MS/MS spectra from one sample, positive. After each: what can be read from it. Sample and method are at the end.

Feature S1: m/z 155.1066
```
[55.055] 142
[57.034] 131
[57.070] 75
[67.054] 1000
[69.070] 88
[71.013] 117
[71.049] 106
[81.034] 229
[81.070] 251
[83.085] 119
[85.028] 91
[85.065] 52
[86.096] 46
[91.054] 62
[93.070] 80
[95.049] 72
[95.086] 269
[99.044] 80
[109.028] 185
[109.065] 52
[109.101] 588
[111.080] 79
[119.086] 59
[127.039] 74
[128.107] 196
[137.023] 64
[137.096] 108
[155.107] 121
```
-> C9H15O2+; most likely C9H14O2 as [M+H]+. No structure assigned. tR 0.1 min.
Annotated peaks: 55.055 = C4H7+ (loss of C5H8O2); 57.034 = C3H5O+ (loss of C6H10O); 57.070 = C4H9+ (loss of C5H6O2); 67.054 = C5H7+ (loss of C4H8O2); 69.070 = C5H9+ (loss of C4H6O2); 71.013 = C3H3O2+ (loss of C6H12); 71.049 = C4H7O+ (loss of C5H8O); 81.034 = C5H5O+ (loss of C4H10O); 81.070 = C6H9+ (loss of C3H6O2); 83.085 = C6H11+ (loss of C3H4O2); 85.028 = C4H5O2+ (loss of C5H10); 85.065 = C5H9O+ (loss of C4H6O); 91.054 = C7H7+ (loss of C2H8O2); 93.070 = C7H9+ (loss of C2H6O2); 95.049 = C6H7O+ (loss of C3H8O); 95.086 = C7H11+ (loss of C2H4O2); 99.044 = C5H7O2+ (loss of C4H8); 109.065 = C7H9O+ (loss of C2H6O); 109.101 = C8H13+ (loss of CH2O2); 111.080 = C7H11O+ (loss of C2H4O); 119.086 = C9H11+ (loss of 2 H2O); 137.096 = C9H13O+ (loss of H2O); 155.107 = C9H15O2+ (precursor)

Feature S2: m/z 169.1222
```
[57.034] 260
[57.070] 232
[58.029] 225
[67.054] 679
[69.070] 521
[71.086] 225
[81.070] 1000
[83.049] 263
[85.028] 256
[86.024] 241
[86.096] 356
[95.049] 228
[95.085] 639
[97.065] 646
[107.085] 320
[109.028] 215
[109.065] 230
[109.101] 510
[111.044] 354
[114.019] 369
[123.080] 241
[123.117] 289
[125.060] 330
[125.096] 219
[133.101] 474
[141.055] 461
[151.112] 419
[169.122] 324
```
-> Losses from the precursor: H2O to 151.112, 2 H2O to 133.101, CH2O2 to 123.117, C2H4O2 to 109.101. Small ions: 151.112 C10H15O+, 125.096 C8H13O+, 125.060 C7H9O2+, 123.117 C9H15+, 123.080 C8H11O+, 111.044 C6H7O2+, 109.101 C8H13+, 109.065 C7H9O+, 107.085 C8H11+, 97.065 C6H9O+, 95.085 C7H11+, 95.049 C6H7O+, 85.028 C4H5O2+, 83.049 C5H7O+, 81.070 C6H9+, 71.086 C5H11+, 69.070 C5H9+, 67.054 C5H7+, 57.070 C4H9+, 57.034 C3H5O+. tR 0.1 min.

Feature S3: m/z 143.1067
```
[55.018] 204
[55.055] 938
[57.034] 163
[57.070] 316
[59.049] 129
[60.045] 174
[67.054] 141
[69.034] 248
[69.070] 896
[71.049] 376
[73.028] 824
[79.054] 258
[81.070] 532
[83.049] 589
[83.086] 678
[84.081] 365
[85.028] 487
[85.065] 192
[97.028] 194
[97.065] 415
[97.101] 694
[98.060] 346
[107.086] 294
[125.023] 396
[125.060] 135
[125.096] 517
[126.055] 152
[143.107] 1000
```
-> Losses from the precursor: H2O to 125.096, CH2O2 to 97.101, C2H6O to 97.065, C2H4O2 to 83.086. Small ions: 125.096 C8H13O+, 98.060 C5H8NO+, 97.101 C7H13+, 97.065 C6H9O+, 85.065 C5H9O+, 85.028 C4H5O2+, 84.081 C5H10N+, 83.086 C6H11+, 83.049 C5H7O+, 81.070 C6H9+, 73.028 C3H5O2+, 71.049 C4H7O+, 69.070 C5H9+, 69.034 C4H5O+, 67.054 C5H7+, 59.049 C3H7O+, 57.070 C4H9+, 57.034 C3H5O+, 55.055 C4H7+, 55.018 C3H3O+. Commonly read as 84.081 (lysine or pipecolate immonium), though other structures fit. tR 0.1 min.

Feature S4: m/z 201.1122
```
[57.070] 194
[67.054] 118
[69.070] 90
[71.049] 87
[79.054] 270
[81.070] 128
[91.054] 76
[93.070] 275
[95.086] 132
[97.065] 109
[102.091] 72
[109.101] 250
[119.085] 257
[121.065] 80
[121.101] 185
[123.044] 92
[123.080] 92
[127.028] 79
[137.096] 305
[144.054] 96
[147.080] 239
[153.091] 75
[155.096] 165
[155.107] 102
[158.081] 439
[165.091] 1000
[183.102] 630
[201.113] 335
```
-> C10H17O4+; most likely C10H16O4 as [M+H]+. No structure assigned. tR 0.1 min.
Annotated peaks: 57.070 = C4H9+ (loss of C6H8O4); 67.054 = C5H7+ (loss of C5H10O4); 69.070 = C5H9+ (loss of C5H8O4); 71.049 = C4H7O+ (loss of C6H10O3); 79.054 = C6H7+ (loss of C4H10O4); 81.070 = C6H9+ (loss of C4H8O4); 91.054 = C7H7+ (loss of C3H10O4); 93.070 = C7H9+ (loss of C3H8O4); 95.086 = C7H11+ (loss of C3H6O4); 97.065 = C6H9O+ (loss of C4H8O3); 109.101 = C8H13+ (loss of C2H4O4); 119.085 = C9H11+ (loss of CH6O4); 121.065 = C8H9O+ (loss of C2H8O3); 121.101 = C9H13+ (loss of CH4O4); 123.044 = C7H7O2+ (loss of C3H10O2); 123.080 = C8H11O+ (loss of C2H6O3); 137.096 = C9H13O+ (loss of CH2O2 + H2O); 147.080 = C10H11O+ (loss of 3 H2O); 153.091 = C9H13O2+ (loss of CH4O2); 155.107 = C9H15O2+ (loss of CH2O2); 165.091 = C10H13O2+ (loss of 2 H2O); 183.102 = C10H15O3+ (loss of H2O); 201.113 = C10H17O4+ (precursor)

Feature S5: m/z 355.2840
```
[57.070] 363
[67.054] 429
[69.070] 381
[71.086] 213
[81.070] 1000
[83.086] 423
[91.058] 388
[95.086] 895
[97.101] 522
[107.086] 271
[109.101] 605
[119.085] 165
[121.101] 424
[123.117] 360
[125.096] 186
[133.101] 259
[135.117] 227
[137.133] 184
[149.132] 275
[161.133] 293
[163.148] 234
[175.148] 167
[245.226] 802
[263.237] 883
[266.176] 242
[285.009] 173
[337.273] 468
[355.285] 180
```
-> C21H39O4+; most likely C21H38O4 as [M+H]+. No structure assigned. tR 0.1 min.
Annotated peaks: 57.070 = C4H9+; 67.054 = C5H7+; 69.070 = C5H9+; 71.086 = C5H11+; 81.070 = C6H9+; 83.086 = C6H11+; 95.086 = C7H11+; 97.101 = C7H13+; 107.086 = C8H11+; 109.101 = C8H13+; 119.085 = C9H11+; 121.101 = C9H13+; 123.117 = C9H15+; 125.096 = C8H13O+; 133.101 = C10H13+; 135.117 = C10H15+; 137.133 = C10H17+; 149.132 = C11H17+; 161.133 = C12H17+ (loss of C9H22O4); 163.148 = C12H19+ (loss of C9H20O4); 175.148 = C13H19+ (loss of C8H20O4); 245.226 = C18H29+ (loss of C3H10O4); 263.237 = C18H31O+ (loss of C3H8O3); 337.273 = C21H37O3+ (loss of H2O); 355.285 = C21H39O4+ (precursor)

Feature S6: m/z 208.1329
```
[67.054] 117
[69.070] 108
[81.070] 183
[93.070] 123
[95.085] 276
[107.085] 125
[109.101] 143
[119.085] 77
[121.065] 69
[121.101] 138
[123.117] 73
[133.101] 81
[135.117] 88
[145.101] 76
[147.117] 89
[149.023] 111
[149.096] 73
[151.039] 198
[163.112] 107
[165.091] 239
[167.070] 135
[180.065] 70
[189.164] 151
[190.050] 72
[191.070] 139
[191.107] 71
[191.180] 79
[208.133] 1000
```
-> Best ion formula, uncertain: C12H18NO2+. tR 0.2 min.
Annotated peaks: 67.054 = C5H7+ (loss of C7H11NO2); 69.070 = C5H9+ (loss of C7H9NO2); 81.070 = C6H9+ (loss of C6H9NO2); 93.070 = C7H9+ (loss of C5H9NO2); 95.085 = C7H11+ (loss of C5H7NO2); 107.085 = C8H11+ (loss of C4H7NO2); 109.101 = C8H13+ (loss of C4H5NO2); 119.085 = C9H11+ (loss of C3H7NO2); 121.065 = C8H9O+ (loss of C4H9NO); 121.101 = C9H13+ (loss of C3H5NO2); 123.117 = C9H15+ (loss of C3H3NO2); 133.101 = C10H13+ (loss of C2H5NO2); 135.117 = C10H15+ (loss of C2H3NO2); 145.101 = C11H13+ (loss of CH5NO2); 147.117 = C11H15+ (loss of CH3NO2); 149.096 = C10H13O+ (loss of C2H5NO); 163.112 = C11H15O+ (loss of CH3NO); 165.091 = C10H13O2+ (loss of C2H5N); 191.107 = C12H15O2+ (loss of NH3); 208.133 = C12H18NO2+ (precursor)

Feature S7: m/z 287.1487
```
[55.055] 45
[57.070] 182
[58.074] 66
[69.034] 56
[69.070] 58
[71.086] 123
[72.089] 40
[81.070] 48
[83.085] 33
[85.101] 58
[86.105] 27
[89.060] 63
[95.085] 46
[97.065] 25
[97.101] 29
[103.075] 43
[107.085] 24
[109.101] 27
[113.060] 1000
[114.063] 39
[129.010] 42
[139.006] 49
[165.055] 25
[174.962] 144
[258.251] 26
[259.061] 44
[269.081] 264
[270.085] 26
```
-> [M+H]+ of C14H22O6; best candidate, uncertain: C=C(C)C(=O)OCCOCCOCCOC(=O)C(=C)C. tR 0.2 min.
Chance of each structure for C14H22O6 [M+H]+: C=C(C)C(=O)OCCOCCOCCOC(=O)C(=C)C, p=0.55; none of these, p=0.45
Annotated peaks: 55.055 = C4H7+; 57.070 = C4H9+; 69.034 = C4H5O+; 69.070 = C5H9+; 71.086 = C5H11+; 81.070 = C6H9+; 85.101 = C6H13+; 89.060 = C4H9O2+ (loss of C10H14O4); 95.085 = C7H11+ (loss of C7H12O6); 103.075 = C5H11O2+ (loss of C9H12O4); 113.060 = C6H9O2+ (loss of C8H14O4)

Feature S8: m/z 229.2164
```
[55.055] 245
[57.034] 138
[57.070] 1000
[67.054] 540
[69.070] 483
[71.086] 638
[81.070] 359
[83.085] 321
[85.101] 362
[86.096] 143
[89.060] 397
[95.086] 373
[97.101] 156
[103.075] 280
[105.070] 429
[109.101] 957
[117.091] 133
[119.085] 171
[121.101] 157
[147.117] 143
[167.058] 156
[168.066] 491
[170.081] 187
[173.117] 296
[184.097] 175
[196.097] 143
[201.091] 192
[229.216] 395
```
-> Small ions: 117.091 C6H13O2+, 103.075 C5H11O2+, 97.101 C7H13+, 89.060 C4H9O2+, 85.101 C6H13+, 83.085 C6H11+, 71.086 C5H11+, 69.070 C5H9+, 57.070 C4H9+, 57.034 C3H5O+, 55.055 C4H7+. Commonly read as 89.060 (polyethylene glycol unit), though other structures fit. tR 0.2 min.

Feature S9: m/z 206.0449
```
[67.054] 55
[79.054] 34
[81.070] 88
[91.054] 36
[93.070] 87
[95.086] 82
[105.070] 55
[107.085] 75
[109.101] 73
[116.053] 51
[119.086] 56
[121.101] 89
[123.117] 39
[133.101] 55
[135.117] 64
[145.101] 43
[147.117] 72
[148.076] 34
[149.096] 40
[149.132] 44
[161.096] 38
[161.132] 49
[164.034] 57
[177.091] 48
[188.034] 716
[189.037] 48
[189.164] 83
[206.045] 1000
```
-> Best ion formula, uncertain: C10H8NO4+. tR 0.2 min.
Annotated peaks: 91.054 = C7H7+ (loss of C3HNO4); 164.034 = C8H6NO3+ (loss of C2H2O); 188.034 = C10H6NO3+ (loss of H2O); 206.045 = C10H8NO4+ (precursor)

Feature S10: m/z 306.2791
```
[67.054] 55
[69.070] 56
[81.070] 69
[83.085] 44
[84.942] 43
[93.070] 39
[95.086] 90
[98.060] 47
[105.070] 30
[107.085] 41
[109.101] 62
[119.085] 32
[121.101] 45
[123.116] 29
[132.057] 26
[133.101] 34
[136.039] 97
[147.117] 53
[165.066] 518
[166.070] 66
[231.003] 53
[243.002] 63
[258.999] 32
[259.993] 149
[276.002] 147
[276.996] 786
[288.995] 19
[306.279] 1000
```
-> Best ion formula, uncertain: C20H36NO+. Some main peaks are unassigned, so the spectrum may be mixed. tR 0.2 min.

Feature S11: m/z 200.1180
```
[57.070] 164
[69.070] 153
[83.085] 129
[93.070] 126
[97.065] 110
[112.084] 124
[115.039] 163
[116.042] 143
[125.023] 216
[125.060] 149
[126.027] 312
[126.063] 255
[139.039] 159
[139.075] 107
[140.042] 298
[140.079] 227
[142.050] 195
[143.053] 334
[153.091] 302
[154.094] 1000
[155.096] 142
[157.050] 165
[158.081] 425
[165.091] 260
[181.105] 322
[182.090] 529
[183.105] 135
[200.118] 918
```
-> Small ions: 93.070 C7H9+, 57.070 C4H9+. tR 0.2 min.

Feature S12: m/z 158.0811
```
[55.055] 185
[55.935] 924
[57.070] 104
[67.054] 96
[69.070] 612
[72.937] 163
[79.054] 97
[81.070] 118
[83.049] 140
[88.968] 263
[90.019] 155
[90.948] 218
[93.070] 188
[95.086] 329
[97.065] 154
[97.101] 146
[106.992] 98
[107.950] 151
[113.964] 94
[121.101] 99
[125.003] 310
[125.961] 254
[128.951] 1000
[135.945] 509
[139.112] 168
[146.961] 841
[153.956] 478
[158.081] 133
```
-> The ion is C7H12NO3+. This scan alone may not settle the call. Some main peaks are unassigned, so the spectrum may be mixed. tR 0.2 min.

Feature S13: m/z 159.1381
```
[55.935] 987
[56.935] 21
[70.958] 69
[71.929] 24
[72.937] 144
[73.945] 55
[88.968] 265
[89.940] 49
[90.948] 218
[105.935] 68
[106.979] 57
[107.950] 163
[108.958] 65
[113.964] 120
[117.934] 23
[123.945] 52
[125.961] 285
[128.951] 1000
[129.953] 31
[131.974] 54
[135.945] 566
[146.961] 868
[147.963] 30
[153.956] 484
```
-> Reads as inorganic or metal-containing ion. tR 0.2 min.

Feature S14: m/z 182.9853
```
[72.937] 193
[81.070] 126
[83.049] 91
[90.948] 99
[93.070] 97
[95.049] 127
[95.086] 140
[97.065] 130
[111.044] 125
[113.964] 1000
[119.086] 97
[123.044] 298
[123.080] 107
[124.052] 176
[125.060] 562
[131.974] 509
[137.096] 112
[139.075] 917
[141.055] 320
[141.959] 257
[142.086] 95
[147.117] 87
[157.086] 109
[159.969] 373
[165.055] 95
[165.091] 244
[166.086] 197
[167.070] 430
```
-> Probably not a sample metabolite as such: iron adduct ion, FeC5H7N2O2+. tR 0.2 min.

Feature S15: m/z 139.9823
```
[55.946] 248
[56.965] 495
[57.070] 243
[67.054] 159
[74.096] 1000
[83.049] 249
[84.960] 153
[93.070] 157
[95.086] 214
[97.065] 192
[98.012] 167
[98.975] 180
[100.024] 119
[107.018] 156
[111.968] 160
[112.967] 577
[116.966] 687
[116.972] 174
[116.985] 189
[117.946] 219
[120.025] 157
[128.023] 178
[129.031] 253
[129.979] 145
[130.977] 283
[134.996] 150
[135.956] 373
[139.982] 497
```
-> Reads as inorganic or metal-containing ion. This scan alone may not settle the call. tR 0.2 min.

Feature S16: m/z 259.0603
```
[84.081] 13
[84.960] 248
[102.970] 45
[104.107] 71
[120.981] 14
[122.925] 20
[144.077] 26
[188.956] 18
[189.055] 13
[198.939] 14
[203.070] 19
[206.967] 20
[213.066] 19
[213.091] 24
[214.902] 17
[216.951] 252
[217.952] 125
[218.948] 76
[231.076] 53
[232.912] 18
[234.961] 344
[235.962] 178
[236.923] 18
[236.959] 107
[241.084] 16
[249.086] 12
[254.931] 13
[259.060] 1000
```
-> The ion is C14H11O5+. This scan alone may not settle the call. Some main peaks are unassigned, so the spectrum may be mixed. tR 0.2 min.

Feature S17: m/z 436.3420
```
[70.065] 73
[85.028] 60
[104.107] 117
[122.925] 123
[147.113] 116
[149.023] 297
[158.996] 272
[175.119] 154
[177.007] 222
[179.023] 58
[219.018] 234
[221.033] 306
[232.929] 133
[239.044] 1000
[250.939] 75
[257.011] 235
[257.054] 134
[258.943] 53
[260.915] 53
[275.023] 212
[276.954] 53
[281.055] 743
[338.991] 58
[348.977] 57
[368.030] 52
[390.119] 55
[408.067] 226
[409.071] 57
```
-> The ion is C26H46NO4+. This scan alone may not settle the call. Some main peaks are unassigned, so the spectrum may be mixed. tR 0.2 min.

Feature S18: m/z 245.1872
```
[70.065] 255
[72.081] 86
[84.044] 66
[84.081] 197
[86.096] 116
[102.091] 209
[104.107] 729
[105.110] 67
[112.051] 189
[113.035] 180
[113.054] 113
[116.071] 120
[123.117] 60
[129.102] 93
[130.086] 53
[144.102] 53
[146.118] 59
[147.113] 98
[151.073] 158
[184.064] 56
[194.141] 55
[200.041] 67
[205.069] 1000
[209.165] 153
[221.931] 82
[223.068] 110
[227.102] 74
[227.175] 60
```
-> Small ions: 147.113 C6H15N2O2+, 146.118 C7H16NO2+, 144.102 C7H14NO2+, 130.086 C6H12NO2+, 129.102 C6H13N2O+, 123.117 C9H15+, 116.071 C5H10NO2+, 104.107 C5H14NO+, 102.091 C5H12NO+, 86.096 C5H12N+, 84.081 C5H10N+, 84.044 C4H6NO+, 72.081 C4H10N+, 70.065 C4H8N+. Commonly read as 104.107 (choline), 84.081 (lysine or pipecolate immonium), 70.065 (proline immonium), though other structures fit. tR 0.2 min.

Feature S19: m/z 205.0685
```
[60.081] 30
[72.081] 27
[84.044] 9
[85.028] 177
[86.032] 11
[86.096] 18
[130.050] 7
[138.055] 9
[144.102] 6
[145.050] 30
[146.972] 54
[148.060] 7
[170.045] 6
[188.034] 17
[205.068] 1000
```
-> No confident match or formula. tR 0.3 min.

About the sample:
Instrument: Q Exactive
Preparation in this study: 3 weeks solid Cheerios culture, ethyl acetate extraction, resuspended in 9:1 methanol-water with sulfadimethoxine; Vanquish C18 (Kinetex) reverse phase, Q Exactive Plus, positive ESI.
Sample metadata: method: C18 reverse phase, positive ESI, Q Exactive; run type: pooled QC
Dataset: Chemical and Genetic Fungal Diversity
